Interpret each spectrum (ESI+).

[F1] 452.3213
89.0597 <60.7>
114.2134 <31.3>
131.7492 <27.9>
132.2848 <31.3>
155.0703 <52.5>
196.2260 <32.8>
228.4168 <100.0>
Ion formula C22H46NO8+; adduct and structure open. This scan alone may not settle the call. Some main peaks are unassigned, so the spectrum may be mixed. Eluted at 1145 s. CE 50.

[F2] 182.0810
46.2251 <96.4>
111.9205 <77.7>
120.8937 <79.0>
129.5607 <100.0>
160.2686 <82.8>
Ion formula C9H12NO3+; adduct and structure open. This scan alone may not settle the call. Some main peaks are unassigned, so the spectrum may be mixed. Eluted at 1145 s. CE 50.

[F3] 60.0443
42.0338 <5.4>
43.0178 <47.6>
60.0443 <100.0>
[M+H]+ of C2H5NO; a weak lead is Acetamide, CC(N)=O or something close to it. Class: Carboximidic acids and derivatives. (p = 0.52). Eluted at 1146 s. CE 50.
Peaks:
  42.0338 C2H4N+ (H2O lost)
  43.0178 C2H3O+ (NH3 lost)
  60.0443 C2H6NO+ (precursor)
Possible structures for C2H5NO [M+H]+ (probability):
  Acetamide, CC(N)=O: 0.48
  other: 0.52

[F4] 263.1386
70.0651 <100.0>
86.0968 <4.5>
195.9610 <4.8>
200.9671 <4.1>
Tentative composition C14H19N2O3+. (p = 0.71). Eluted at 1146 s. CE 50.
Peaks:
  70.0651 C4H8N+
  86.0968 C5H12N+
Possible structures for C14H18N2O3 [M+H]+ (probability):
  Prolylyphenylalanine, O=C(O)C(Cc1ccccc1)NC(=O)C1CCCN1: 0.29
  other: 0.71

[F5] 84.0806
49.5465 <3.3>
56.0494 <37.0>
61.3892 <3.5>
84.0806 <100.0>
Ion C5H10N+, likely [M+H]+ of C5H9N; structure open. This scan alone may not settle the call. (p = 0.72). Eluted at 1146 s. CE 50.
Peaks:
  56.0494 C3H6N+ (C2H4 lost)
  84.0806 C5H10N+ (precursor)
Possible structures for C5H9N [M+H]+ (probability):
  Pentanenitrile, CCCCC#N: 0.14
  2-Methylbutyronitrile, CCC(C)C#N: 0.06
  other: 0.80

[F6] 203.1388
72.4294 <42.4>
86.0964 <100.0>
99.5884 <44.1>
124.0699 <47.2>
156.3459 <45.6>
Ion formula C9H19N2O3+; adduct and structure open. This scan alone may not settle the call. Some main peaks are unassigned, so the spectrum may be mixed. Eluted at 1146 s. CE 50.

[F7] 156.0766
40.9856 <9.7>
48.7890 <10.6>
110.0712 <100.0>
[M+H]+ of C6H9N3O2; best candidate, uncertain: histidine, NC(Cc1c[nH]cn1)C(=O)O. Class: Carboxylic acids and derivatives. This scan alone may not settle the call. (p = 0.70). Eluted at 1146 s. CE 50.
Peaks:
  110.0712 C5H8N3+ (CH2O2 lost)
Possible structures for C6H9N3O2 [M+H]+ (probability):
  histidine, NC(Cc1c[nH]cn1)C(=O)O: 0.70
  other: 0.30

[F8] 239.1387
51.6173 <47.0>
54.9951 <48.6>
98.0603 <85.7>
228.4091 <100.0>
Ion formula C12H19N2O3+; adduct and structure open. This scan alone may not settle the call. Some main peaks are unassigned, so the spectrum may be mixed. Eluted at 1146 s. CE 50.

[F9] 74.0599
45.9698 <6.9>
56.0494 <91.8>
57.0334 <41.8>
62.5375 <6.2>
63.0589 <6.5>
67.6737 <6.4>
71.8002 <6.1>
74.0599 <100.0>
Ion C3H8NO+, likely [M+H]+ of C3H7NO; structure open. (p = 0.77). Eluted at 1147 s. CE 50.
Peaks:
  56.0494 C3H6N+ (H2O lost)
  57.0334 C3H5O+ (NH3 lost)
  74.0599 C3H8NO+ (precursor)
Possible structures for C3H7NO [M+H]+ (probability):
  Propanamide, CCC(N)=O: 0.08
  N-Methylacetamide, CNC(C)=O: 0.08
  2-aminoprop-2-en-1-ol, C=C(N)CO: 0.08
  Aminoacetone, CC(=O)CN: 0.08
  Acetone oxime, CC(C)=NO: 0.07
  other: 0.61

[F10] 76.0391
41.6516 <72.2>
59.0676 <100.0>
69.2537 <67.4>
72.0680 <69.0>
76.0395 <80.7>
Tentative composition C2H6NO2+. This scan alone may not settle the call. Some main peaks are unassigned, so the spectrum may be mixed. Eluted at 1147 s. CE 50.

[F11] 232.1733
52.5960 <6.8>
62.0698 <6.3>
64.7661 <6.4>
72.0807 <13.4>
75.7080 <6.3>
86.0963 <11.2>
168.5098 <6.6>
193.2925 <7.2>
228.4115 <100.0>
Ion formula C11H23N2O3+; adduct and structure open. The selected precursor is its M+1 isotope peak. Eluted at 1147 s. CE 50.

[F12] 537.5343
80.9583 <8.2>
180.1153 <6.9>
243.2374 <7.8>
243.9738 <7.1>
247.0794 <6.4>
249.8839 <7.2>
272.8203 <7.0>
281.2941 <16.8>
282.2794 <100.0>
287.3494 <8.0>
Tentative composition C34H69N2O2+. (p = 0.63). Eluted at 1147 s. CE 50.
Peaks:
  281.2941 C18H37N2+
  282.2794 C18H36NO+
Possible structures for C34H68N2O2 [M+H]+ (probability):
  N-[2-(hexadecanoylamino)ethyl]hexadecanamide, CCCCCCCCCCCCCCCC(=O)NCCNC(=O)CCCCCCCCCCCCCCC: 0.46
  other: 0.54

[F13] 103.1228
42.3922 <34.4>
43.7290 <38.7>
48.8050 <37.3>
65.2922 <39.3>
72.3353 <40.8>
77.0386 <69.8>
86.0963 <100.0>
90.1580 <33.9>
Likely Cadaverine, NCCCCCN (C5H14N2, [M+H]+). Some main peaks are unassigned, so the spectrum may be mixed. Eluted at 1147 s. CE 50.

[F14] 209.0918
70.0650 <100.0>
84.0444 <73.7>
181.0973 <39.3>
Ion formula C10H13N2O3+; adduct and structure open. (p = 1.00). Eluted at 1148 s. CE 50.
Peaks:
  70.0650 C4H8N+
  84.0444 C4H6NO+
  181.0973 C9H13N2O2+ (CO lost)
Possible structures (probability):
  1,7-diazatricyclo[7.3.0.03,7]dodecane-2,6,8-trione, O=C1C2CCC(=O)N2C(=O)C2CCCN12 as [M+H]+: 0.21
  Cyclo(Pro-Glu), O=C(O)CCC1NC(=O)C2CCCN2C1=O as [M+H-H2O]+: 0.10
  PyroGlu-Pro, O=C1CCC(C(=O)N2CCCC2C(=O)O)N1 as [M+H-H2O]+: 0.06
  other: 0.63

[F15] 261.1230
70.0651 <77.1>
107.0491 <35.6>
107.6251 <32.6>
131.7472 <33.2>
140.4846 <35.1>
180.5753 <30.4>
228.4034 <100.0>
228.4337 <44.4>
Ion formula C14H17N2O3+; adduct and structure open. Some main peaks are unassigned, so the spectrum may be mixed. Eluted at 1148 s. CE 50.

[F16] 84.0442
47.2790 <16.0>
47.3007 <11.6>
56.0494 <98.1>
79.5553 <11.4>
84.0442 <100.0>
Ion formula C4H6NO+; adduct and structure open. This scan alone may not settle the call. (p = 0.98) The spectrum may be mixed. Eluted at 1148 s. CE 50.
Peaks:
  56.0494 C3H6N+ (CO lost)
  84.0442 C4H6NO+ (precursor)

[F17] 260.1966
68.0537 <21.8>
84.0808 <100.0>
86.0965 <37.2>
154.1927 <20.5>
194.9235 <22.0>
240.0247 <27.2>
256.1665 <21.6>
[M+H]+ of C12H25N3O3; a weak lead is H-Lys-Leu-OH, CC(C)CC(NC(=O)C(N)CCCCN)C(=O)O or something close to it. (p = 0.57). Eluted at 1148 s. CE 50.
Peaks:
  84.0808 C5H10N+
  86.0965 C5H12N+
Possible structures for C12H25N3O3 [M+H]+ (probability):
  H-Lys-Leu-OH, CC(C)CC(NC(=O)C(N)CCCCN)C(=O)O: 0.20
  other: 0.80

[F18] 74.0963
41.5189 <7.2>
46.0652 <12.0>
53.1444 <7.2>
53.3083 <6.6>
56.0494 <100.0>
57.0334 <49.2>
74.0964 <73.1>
Tentative composition C4H12N+. The spectrum may be mixed. Eluted at 1149 s. CE 50.

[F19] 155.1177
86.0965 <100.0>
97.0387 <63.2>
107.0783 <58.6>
Ion C8H15N2O+, likely [M+H]+ of C8H14N2O; structure open. (p = 0.83). Eluted at 1149 s. CE 50.
Peaks:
  86.0965 C5H12N+ (C3H3NO lost)
  97.0387 C4H5N2O+ (C4H10 lost)

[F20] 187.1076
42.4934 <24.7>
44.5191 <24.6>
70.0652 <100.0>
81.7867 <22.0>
Ion C8H15N2O3+, likely [M+H]+ of C8H14N2O3; structure open. Class: Carboxylic acids and derivatives. This scan alone may not settle the call. (p = 0.79). Eluted at 1149 s. CE 50.
Peaks:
  70.0652 C4H8N+
Possible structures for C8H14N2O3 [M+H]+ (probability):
  Alanyl-proline, CC(N)C(=O)N1CCCC1C(=O)O: 0.30
  Methyl prolylglycinate, COC(=O)CNC(=O)C1CCCN1: 0.05
  other: 0.65

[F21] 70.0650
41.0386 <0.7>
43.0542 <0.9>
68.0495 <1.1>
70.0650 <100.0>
Ion formula C4H8N+; adduct and structure open. (p = 0.99). Eluted at 1150 s. CE 50.
Peaks:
  41.0386 C3H5+ (CH3N lost)
  43.0542 C3H7+ (HCN lost)
  70.0650 C4H8N+ (precursor)

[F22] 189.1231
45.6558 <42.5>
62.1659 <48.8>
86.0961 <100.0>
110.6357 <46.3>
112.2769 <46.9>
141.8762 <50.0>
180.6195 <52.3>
Ion formula C8H17N2O3+; adduct and structure open. This scan alone may not settle the call. Some main peaks are unassigned, so the spectrum may be mixed. Eluted at 1150 s. CE 50.

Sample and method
Species: Escherichia coli
Instrument: Thermo Orbitrap Exploris 240
Treatment: untreated growth control
Time: 2 h
Strain: clinical isolate
Material: culture supernatant
Sample: sample source: E coli bacteria medium supernatant; timepoint: 2h
Title: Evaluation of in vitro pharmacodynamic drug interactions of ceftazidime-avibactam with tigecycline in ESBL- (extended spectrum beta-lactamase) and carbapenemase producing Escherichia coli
